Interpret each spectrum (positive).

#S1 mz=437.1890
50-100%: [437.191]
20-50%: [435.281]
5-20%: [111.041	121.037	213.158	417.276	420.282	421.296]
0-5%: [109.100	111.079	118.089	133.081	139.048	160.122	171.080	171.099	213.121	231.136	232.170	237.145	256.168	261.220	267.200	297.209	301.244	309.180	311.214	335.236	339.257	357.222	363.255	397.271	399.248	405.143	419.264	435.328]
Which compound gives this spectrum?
Best ion formula, uncertain: C24H30NaO6+. A better scan would help confirm this. RT 312 s.

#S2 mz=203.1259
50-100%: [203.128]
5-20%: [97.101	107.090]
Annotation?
Ion C10H19O4+, likely [M+H]+ of C10H18O4; structure open. A better scan would help confirm this. RT 317 s.
Structure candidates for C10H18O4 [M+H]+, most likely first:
COC(=O)CCCCCCCC(=O)O 23%
none of these 77%

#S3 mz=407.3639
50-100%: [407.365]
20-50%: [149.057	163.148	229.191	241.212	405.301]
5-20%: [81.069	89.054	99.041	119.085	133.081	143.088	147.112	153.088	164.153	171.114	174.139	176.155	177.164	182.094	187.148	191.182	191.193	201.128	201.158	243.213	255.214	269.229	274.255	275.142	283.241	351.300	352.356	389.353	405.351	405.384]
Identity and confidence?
Neutral losses: C4H8 to 351.300. Best ion formula, uncertain: C30H47+. A better scan would help confirm this. RT 483 s.

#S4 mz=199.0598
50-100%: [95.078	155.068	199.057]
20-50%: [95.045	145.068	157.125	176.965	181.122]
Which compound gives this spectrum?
Best ion formula, uncertain: C9H11O5+. RT 105 s.

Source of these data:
Species: Homo sapiens
Instrument: maXis
Preparation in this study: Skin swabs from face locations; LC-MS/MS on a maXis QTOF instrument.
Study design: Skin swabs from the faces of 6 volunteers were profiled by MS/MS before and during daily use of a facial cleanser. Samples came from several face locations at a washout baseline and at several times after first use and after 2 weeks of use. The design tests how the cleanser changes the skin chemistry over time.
This injection: time: day 1, 24 hours after first use; treatment: Colgate facial cleanser; material: facial skin swab
Study: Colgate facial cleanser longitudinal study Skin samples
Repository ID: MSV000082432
